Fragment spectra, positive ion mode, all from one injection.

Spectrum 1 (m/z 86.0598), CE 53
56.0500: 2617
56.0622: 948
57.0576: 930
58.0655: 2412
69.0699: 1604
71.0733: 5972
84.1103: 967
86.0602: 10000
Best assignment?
C4H8NO+; most likely C4H7NO as [M+H]+. No structure assigned. The spectrum may be mixed. Retention time: 25.3 min.

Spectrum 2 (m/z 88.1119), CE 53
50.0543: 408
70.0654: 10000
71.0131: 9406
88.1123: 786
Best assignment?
The ion is C5H14N+. The spectrum may be mixed. Retention time: 25.5 min.

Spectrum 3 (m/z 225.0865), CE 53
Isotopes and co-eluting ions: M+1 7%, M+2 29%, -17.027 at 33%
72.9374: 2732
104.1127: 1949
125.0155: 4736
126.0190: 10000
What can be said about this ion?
The ion is C12H15ClNO+. What was isolated is the M+1 isotope of that ion. Retention time: 25.6 min.

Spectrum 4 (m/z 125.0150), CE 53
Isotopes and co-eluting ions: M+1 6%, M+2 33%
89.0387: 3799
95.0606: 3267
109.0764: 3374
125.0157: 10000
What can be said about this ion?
Best ion formula, uncertain: C7H6Cl+. A better scan would help confirm this. Retention time: 25.4 min.

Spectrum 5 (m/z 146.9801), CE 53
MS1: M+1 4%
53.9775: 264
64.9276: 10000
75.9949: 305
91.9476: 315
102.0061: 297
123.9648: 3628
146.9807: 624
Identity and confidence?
Likely inorganic or metal-containing ion. Confidence 0.65. Retention time: 25.3 min.

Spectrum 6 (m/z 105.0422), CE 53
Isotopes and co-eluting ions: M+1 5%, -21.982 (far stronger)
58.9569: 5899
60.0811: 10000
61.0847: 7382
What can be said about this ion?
Best ion formula, uncertain: C4H6N2Na+. Another ion of the same compound would help confirm this. Retention time: 25.3 min.

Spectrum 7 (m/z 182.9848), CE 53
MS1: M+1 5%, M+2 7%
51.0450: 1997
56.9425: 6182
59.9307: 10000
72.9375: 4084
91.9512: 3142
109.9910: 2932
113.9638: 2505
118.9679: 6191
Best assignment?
Likely inorganic or metal-containing ion. Confidence 0.80. Retention time: 25.4 min.

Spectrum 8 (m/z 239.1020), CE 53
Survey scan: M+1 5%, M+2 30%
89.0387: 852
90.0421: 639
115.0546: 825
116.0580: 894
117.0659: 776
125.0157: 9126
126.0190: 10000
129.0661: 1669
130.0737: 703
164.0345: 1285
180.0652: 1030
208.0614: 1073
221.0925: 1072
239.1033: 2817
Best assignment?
The ion is C13H17ClNO+. What was isolated is the M+1 isotope of that ion. Retention time: 25.6 min.

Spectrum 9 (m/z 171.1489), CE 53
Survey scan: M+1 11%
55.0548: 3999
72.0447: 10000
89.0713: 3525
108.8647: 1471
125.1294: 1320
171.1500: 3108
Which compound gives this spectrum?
C9H19N2O+; most likely C9H18N2O as [M+H]+. No structure assigned. Likely class: Organic carbonic acids and derivatives. Confidence 0.81. Retention time: 25.5 min.
Ranked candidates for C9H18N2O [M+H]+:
3-Cyclohexyl-1,1-dimethylurea, CN(C)C(=O)NC1CCCCC1, p=0.28
1-Cyclohexyl-3-ethylurea, CCNC(=O)NC1CCCCC1, p=0.07
not listed, p=0.65
Peaks:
55.0548: C4H7+
72.0447: C3H6NO+
89.0713: C3H9N2O+
171.1500: C9H19N2O+ (precursor)

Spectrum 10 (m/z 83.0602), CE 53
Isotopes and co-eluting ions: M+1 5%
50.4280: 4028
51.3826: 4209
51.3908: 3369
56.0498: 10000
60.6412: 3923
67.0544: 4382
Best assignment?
The ion is C4H7N2+. A better scan would help confirm this. Much of the strong signal is not assigned to this ion. Retention time: 25.6 min.

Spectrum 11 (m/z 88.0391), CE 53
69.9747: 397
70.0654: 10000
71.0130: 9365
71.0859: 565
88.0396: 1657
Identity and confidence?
The ion is C3H6NO2+. The spectrum may be mixed. Retention time: 25.6 min.

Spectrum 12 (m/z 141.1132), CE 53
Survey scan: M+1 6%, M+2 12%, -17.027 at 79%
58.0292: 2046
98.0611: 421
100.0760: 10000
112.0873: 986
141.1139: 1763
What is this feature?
Best ion formula, uncertain: C6H13N4+. Much of the strong signal is not assigned to this ion. Retention time: 25.3 min.

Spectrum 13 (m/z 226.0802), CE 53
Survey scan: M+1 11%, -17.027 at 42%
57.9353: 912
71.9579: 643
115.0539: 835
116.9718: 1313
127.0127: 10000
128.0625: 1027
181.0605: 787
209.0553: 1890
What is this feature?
The ion is C12H15ClNO+. What was isolated is the M+2 isotope of that ion. Retention time: 25.5 min.

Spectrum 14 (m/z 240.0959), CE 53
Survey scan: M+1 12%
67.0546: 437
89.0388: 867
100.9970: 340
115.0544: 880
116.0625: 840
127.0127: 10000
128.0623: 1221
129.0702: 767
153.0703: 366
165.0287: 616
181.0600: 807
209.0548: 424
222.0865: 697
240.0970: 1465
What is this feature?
The ion is C13H17ClNO+. What was isolated is the M+2 isotope of that ion. Retention time: 25.6 min.

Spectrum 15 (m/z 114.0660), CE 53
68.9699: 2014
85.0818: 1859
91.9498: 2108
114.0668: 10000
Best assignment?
Best ion formula, uncertain: C4H8N3O+. The spectrum may be mixed. Retention time: 25.6 min.

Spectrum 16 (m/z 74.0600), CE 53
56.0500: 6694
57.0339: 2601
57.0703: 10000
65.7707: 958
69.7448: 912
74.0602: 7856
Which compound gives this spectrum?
C3H8NO+; most likely C3H7NO as [M+H]+. No structure assigned. The spectrum may be mixed. Retention time: 25.5 min.

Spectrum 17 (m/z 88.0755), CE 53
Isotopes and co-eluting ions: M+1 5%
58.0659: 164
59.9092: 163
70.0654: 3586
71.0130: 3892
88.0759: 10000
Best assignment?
C4H10NO+; most likely C4H9NO as [M+H]+. No structure assigned. Retention time: 25.4 min.

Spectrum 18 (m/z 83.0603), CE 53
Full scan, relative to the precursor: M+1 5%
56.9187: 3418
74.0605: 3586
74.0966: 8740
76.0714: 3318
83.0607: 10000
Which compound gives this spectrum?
Best ion formula, uncertain: C4H7N2+. Much of the strong signal is not assigned to this ion. Retention time: 25.3 min.

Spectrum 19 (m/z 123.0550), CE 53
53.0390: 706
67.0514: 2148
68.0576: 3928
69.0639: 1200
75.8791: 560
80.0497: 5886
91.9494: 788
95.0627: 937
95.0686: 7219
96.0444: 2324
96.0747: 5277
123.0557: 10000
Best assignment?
The ion is C6H7N2O+. The spectrum may be mixed. Retention time: 25.4 min.

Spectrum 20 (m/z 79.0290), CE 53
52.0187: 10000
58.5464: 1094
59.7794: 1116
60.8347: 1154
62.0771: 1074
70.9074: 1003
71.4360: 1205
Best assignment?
C4H3N2+; most likely C4H2N2 as [M+H]+. No structure assigned. Confidence 0.88. Retention time: 25.6 min.
Ranked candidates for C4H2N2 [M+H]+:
fumaronitrile, N#CC=CC#N, p=0.13
not listed, p=0.87
Peaks:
52.0187: C3H2N+

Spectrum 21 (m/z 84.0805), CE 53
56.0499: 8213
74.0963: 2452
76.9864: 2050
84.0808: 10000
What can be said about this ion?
C5H10N+; most likely C5H9N as [M+H]+. No structure assigned. Confidence 0.77. The spectrum may be mixed. Retention time: 25.4 min.
Ranked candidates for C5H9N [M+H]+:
Pentanenitrile, CCCCC#N, p=0.17
2-Methylbutyronitrile, CCC(C)C#N, p=0.05
not listed, p=0.78
Peaks:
56.0499: C3H6N+
84.0808: C5H10N+ (precursor)

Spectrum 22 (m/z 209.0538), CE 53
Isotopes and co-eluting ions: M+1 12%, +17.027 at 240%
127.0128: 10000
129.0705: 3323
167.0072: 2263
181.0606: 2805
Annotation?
The ion is C12H12ClO+. What was isolated is the M+2 isotope of that ion. Retention time: 25.6 min.

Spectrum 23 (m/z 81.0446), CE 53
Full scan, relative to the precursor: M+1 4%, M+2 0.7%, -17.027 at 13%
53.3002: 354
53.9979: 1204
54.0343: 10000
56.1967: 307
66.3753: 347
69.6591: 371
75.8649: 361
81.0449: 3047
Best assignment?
C4H5N2+; most likely C4H4N2 as [M+H]+. No structure assigned. Confidence 0.88. Retention time: 25.4 min.
Ranked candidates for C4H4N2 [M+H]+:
Pyrimidine, c1cncnc1, p=0.29
Pyridazine, c1ccnnc1, p=0.07
Pyrazine, c1cnccn1, p=0.07
not listed, p=0.57
Peaks:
54.0343: C3H4N+
81.0449: C4H5N2+ (precursor)

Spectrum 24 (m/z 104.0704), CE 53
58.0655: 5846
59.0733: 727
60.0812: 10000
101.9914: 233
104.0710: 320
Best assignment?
C4H10NO2+; most likely C4H9NO2 as [M+H]+. No structure assigned. Confidence 0.74. The spectrum may be mixed. Retention time: 25.4 min.
Peaks:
58.0655: C3H8N+
60.0812: C3H10N+
104.0710: C4H10NO2+ (precursor)

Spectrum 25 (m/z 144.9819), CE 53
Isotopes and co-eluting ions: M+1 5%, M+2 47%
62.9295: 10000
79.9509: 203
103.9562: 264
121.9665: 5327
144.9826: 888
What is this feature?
Likely inorganic or metal-containing ion. Confidence 0.80. Retention time: 25.6 min.

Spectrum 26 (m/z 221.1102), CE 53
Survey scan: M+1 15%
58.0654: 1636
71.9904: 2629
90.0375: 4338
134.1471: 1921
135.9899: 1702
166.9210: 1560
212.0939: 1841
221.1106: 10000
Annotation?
[M+H]+ of C12H16N2S; best candidate, uncertain: Xylazine, Cc1cccc(C)c1NC1=NCCCS1. Confidence 0.64. Retention time: 25.5 min.
Ranked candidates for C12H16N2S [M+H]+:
Xylazine, Cc1cccc(C)c1NC1=NCCCS1, p=0.64
not listed, p=0.36
Peaks:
58.0654: C3H8N+
71.9904: C2H2NS+
90.0375: C3H8NS+
221.1106: C12H17N2S+ (precursor)

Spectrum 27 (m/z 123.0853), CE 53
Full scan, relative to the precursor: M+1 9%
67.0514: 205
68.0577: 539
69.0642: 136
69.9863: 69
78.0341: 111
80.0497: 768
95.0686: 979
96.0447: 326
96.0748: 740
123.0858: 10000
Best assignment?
Mass differences fit HCN to 96.0748. No confident formula. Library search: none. Retention time: 25.6 min.

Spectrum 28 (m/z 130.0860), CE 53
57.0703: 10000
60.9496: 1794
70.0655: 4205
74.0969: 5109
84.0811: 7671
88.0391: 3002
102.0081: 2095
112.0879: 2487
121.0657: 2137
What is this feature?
C6H12NO2+; most likely C6H11NO2 as [M+H]+. No structure assigned. Confidence 0.89. The spectrum may be mixed. Retention time: 25.4 min.
Ranked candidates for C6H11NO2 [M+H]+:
2-iminohexanoic acid, CCCCC(=N)C(=O)O, p=0.04
2-imino-3-methylpentanoic acid, CCC(C)C(=N)C(=O)O, p=0.04
Pipecolic acid, O=C(O)C1CCCCN1, p=0.03
not listed, p=0.89
Peaks:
57.0703: C4H9+
70.0655: C4H8N+
74.0969: C4H12N+
84.0811: C5H10N+
88.0391: C3H6NO2+

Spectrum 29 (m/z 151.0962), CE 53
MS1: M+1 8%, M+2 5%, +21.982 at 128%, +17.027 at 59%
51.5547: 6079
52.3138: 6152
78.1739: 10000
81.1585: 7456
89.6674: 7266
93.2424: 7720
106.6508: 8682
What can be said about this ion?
The ion is C6H15O4+. A better scan would help confirm this. Much of the strong signal is not assigned to this ion. Retention time: 25.4 min.

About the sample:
Organism: Rattus norvegicus
Acquired on: Thermo Q Exactive Orbitrap
Preparation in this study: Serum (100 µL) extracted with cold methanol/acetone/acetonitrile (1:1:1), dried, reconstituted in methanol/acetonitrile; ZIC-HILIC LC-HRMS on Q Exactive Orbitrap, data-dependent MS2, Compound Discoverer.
Health: control (group housed)
Material: serum
Treatment: vehicle (saline)
Time: 3 weeks treatment
This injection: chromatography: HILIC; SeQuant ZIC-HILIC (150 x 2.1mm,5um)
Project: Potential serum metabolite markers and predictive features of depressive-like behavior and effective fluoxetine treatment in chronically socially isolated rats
